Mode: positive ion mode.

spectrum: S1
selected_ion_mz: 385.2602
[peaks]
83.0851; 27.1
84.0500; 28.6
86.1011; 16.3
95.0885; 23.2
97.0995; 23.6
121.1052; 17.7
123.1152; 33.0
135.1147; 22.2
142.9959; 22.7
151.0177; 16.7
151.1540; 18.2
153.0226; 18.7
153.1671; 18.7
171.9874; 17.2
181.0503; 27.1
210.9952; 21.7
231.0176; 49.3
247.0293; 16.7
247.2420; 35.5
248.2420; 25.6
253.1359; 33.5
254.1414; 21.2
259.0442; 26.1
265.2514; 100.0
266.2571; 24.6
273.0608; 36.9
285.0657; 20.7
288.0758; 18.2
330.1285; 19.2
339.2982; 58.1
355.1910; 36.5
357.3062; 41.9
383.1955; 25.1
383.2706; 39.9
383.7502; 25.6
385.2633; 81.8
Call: Small ions: 142.9959 C5H3O5+, 97.0995 C7H13+, 83.0851 C6H11+. No formula scored well. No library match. RT = 10.5 min

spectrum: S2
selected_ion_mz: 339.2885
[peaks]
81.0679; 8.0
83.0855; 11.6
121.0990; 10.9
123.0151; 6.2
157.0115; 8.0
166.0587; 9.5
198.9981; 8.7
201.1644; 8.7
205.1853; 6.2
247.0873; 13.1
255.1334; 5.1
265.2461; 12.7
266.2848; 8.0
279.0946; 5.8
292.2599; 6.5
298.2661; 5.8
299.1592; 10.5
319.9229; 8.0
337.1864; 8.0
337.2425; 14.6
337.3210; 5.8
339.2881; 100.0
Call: Ion formula probably C21H39O3+. Possibly formed in the source. RT = 10.5 min

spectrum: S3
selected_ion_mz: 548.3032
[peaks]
86.0590; 5.8
91.0519; 7.7
95.0835; 6.0
102.1061; 6.0
115.9617; 7.3
119.0841; 100.0 C9H11+
120.0844; 25.4
133.0640; 14.4 C9H9O+
145.1022; 6.0
149.0724; 12.2
151.0735; 7.5 C9H11O2+
156.9267; 6.2
157.1031; 5.8
184.0708; 11.3 C9H12O4+•
208.1116; 6.6 C15H14N+
225.0693; 6.9
229.9197; 6.4
263.1225; 25.0
265.1094; 6.2
303.1860; 8.4
307.1158; 11.1 C16H19O6+
336.2827; 7.5
391.9005; 6.9
397.2150; 8.4 C28H29O2+ loss of C5H13NO4
404.2346; 6.6 C30H30N+ loss of C3H12O6
415.3236; 17.5 C30H41N+•
417.2430; 6.0
489.1674; 6.4
527.3763; 6.9
528.9890; 10.8
531.2296; 8.4
531.2734; 50.2 C33H39O6+ loss of NH3
532.2786; 8.4
533.2715; 11.5 C32H39NO6+•
534.2822; 8.0 C32H40NO6+ loss of CH2
545.9603; 7.1
Call: Ion formula probably C33H42NO6+. This scan alone may not settle the call. (p = 0.59). RT = 10.6 min

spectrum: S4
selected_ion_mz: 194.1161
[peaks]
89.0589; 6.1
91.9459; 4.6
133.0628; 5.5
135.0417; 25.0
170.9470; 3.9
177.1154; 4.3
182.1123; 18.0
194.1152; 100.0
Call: Composition C11H16NO2+; not identified further. This scan alone may not settle the call. RT = 10.7 min

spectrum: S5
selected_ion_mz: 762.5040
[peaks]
145.9973; 3.1
164.0056; 10.5
184.0730; 100.0 C5H15NO4P+
185.0753; 5.0
589.5154; 8.6 C38H69O4+ loss of C5H4NO4P
591.5315; 45.3
592.5364; 23.1
621.4843; 12.2 C41H65O4+ loss of C2H8NO4P
622.4828; 7.7
625.5197; 6.8
719.4510; 4.5
720.4774; 3.5
722.4554; 3.1
758.5106; 3.1
758.5766; 6.4
759.4896; 4.0
759.5604; 11.3
760.5809; 12.8
762.5001; 28.3 precursor
Call: Ion formula probably C43H73NO8P+. Class: Glycerophospholipids. (p = 0.80). RT = 10.7 min

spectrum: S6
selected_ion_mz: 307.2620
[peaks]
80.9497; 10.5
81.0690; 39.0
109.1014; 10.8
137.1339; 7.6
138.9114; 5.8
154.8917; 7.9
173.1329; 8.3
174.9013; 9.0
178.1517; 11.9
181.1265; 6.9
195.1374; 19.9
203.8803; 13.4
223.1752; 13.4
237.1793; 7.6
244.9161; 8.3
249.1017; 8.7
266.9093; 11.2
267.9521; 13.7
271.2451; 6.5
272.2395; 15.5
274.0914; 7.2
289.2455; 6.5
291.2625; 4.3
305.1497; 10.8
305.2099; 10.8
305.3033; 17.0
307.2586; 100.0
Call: Likely formula C20H34O2 ([M+H]+, ion C20H35O2+). RT = 10.7 min

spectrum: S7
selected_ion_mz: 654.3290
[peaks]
337.0225; 8.8
393.0868; 13.9 C18H21NO5P2+•
394.0851; 4.3
525.1814; 11.3
581.1599; 4.7
581.2415; 31.4 C29H43O8P2+ loss of C4H11N
582.2470; 7.4
582.2775; 6.3
637.3022; 100.0 C33H51O8P2+ loss of NH3
638.2337; 3.1
638.3096; 31.7 C33H52O8P2+•
639.3022; 5.0
651.4077; 3.0
654.3241; 3.2 precursor
Call: Ion formula probably C33H54NO8P2+. The call may need more than this one scan. (p = 0.64). RT = 10.8 min.
Ranked candidates for C33H50O8P2 [M+NH4]+: CC(C)(C)c1ccc(OP2(=O)OCC3(CO2)COP(=O)(Oc2ccc(C(C)(C)C)cc2C(C)(C)C)OC3)c(C(C)(C)C)c1, p=0.30 | something else, p=0.70

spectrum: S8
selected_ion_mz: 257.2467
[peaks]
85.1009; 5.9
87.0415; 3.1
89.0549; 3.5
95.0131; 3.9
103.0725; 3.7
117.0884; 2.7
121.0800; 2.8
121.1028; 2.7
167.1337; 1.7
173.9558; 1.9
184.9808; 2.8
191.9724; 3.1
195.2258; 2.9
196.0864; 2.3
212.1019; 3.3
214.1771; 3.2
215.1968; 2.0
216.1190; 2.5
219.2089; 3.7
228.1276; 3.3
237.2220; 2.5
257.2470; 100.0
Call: Likely formula C16H32O2 ([M+H]+, ion C16H33O2+). RT = 10.9 min

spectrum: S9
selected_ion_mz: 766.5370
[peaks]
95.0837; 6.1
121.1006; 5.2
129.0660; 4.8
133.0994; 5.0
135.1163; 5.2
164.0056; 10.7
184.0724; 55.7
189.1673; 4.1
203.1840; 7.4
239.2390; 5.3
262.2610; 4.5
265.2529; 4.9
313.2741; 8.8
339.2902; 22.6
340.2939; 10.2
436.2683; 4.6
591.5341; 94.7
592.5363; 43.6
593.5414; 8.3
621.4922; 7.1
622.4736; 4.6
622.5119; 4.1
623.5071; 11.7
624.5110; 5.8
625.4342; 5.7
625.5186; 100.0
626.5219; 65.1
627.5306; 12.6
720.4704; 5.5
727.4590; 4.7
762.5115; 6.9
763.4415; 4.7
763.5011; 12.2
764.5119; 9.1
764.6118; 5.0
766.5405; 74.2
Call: Mass differences fit C2H8NO4P to 625.5186. Small ions: 135.1163 C10H15+, 121.1006 C9H13+. No formula scored well. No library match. RT = 10.9 min

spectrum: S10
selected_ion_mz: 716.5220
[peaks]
97.1031; 3.4
109.1002; 4.3 C8H13+
122.1057; 4.1
123.1197; 3.6
149.1289; 5.0
184.0728; 96.2 C5H15NO4P+
192.9964; 3.6
238.2197; 5.1
265.2608; 6.5
282.2827; 4.1
308.3004; 6.1
315.6697; 3.9
331.6828; 4.6
349.1680; 3.6
355.2585; 19.1
356.2618; 9.8
366.1660; 4.2
381.2989; 49.9 C23H41O4+
382.3039; 15.5
383.3010; 6.0
386.1965; 4.1
509.4691; 5.0 C36H61O+
532.1179; 3.8
549.4286; 5.5
575.3748; 4.1
575.5041; 100.0
576.5076; 43.0
577.5110; 19.3
577.9462; 3.5
686.1542; 3.8
710.9180; 3.6
713.5272; 3.9
713.6883; 3.6
714.4810; 10.4
714.5450; 4.7
716.5225; 60.9 precursor
Call: Composition C39H75NO8P+; not identified further. Class: Glycerophospholipids. (p = 0.99). RT = 11.0 min

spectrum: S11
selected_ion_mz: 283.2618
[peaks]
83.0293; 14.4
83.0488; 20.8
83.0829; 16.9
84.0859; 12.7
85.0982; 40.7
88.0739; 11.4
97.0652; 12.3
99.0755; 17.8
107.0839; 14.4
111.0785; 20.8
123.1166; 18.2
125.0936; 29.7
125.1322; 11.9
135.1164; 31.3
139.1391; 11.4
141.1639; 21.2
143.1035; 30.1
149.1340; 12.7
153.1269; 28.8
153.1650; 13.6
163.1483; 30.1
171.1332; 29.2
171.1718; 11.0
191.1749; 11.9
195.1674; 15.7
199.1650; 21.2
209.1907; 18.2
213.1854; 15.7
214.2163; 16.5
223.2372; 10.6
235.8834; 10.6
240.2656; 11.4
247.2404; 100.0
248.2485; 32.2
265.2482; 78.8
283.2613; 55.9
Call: Composition C18H35O2+; not identified further. This scan alone may not settle the call. RT = 11.0 min

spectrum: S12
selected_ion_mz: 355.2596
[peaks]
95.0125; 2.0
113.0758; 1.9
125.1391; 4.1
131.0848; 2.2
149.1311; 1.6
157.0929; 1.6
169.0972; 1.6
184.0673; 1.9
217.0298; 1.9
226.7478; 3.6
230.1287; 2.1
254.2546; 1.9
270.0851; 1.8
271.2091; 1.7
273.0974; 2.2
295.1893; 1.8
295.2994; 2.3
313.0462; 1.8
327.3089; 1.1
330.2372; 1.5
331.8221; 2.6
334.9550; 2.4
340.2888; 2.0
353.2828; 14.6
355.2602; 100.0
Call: Small ions: 149.1311 C11H17+, 131.0848 C10H11+, 95.0125 C5H3O2+. No formula scored well. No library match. RT = 11.0 min

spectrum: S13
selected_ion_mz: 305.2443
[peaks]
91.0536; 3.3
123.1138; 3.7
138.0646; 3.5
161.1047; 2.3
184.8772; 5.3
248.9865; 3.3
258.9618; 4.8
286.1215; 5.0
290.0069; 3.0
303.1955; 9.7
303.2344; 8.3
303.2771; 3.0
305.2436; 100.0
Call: Composition C18H34NaO2+; not identified further. Another ion of the same compound would help confirm this. RT = 11.1 min

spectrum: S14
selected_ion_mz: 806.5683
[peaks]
146.9815; 7.7
184.0719; 100.0 C5H15NO4P+
185.0742; 3.9
198.9761; 5.3
621.4811; 3.7
625.5129; 3.2
804.5359; 9.6
804.5867; 4.3
806.5672; 38.2 precursor
Call: Likely formula C46H80NO8P ([M+H]+, ion C46H81NO8P+). Class: Glycerophospholipids. This scan alone may not settle the call. (p = 0.82). RT = 11.1 min

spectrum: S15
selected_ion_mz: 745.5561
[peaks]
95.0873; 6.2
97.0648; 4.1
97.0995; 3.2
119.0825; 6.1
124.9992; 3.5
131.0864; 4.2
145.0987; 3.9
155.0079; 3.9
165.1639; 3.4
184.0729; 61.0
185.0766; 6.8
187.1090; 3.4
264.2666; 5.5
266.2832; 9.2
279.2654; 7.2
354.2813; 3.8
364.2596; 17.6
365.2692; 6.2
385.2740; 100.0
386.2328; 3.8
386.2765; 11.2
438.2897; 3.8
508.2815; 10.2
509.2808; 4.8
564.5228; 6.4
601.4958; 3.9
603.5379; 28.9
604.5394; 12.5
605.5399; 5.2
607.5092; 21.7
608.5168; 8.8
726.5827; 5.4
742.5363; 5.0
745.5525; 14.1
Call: Ion formula probably C41H79NO8P+. Class: Glycerophospholipids. The selected precursor is its M+1 isotope peak. (p = 0.87). RT = 11.1 min

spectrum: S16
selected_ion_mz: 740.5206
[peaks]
119.0800; 12.0
120.9656; 7.6
123.1098; 6.2
124.0820; 6.5
129.0688; 5.9 C10H9+
164.0070; 22.7
184.0737; 36.3 C12H10NO+
184.9865; 7.2
185.0783; 7.7
185.1425; 6.0
239.2374; 6.7
264.2750; 6.7
309.8210; 7.1
313.2799; 39.8
314.2834; 6.4
361.1955; 8.8 C14H34O8P+
381.1924; 5.9
381.2982; 35.4 C23H41O4+
382.2996; 14.3
413.1941; 7.2
442.3057; 6.0 C24H45NO4P+
535.4884; 8.8
564.5043; 15.1
564.5528; 8.4
565.5060; 10.8
575.4999; 7.7 C37H67O4+ loss of C4H8NO4P
597.4762; 8.1
598.4791; 7.6
598.9952; 7.4
599.5027; 100.0 C39H67O4+ loss of C2H8NO4P
600.5053; 43.6
603.5323; 58.5 C39H71O4+ loss of C2H4NO4P
695.4844; 10.8 C39H70NO7P+•
697.4711; 7.1 C39H70O8P+ loss of C2H5N
738.5010; 43.7
740.5312; 61.3
Call: Ion formula probably C41H75NO8P+. Class: Glycerophospholipids. (p = 0.83). RT = 11.1 min

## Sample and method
Organism: Mus musculus
Mass spectrometer: maXis
This injection: health: autism spectrum disorder model
Data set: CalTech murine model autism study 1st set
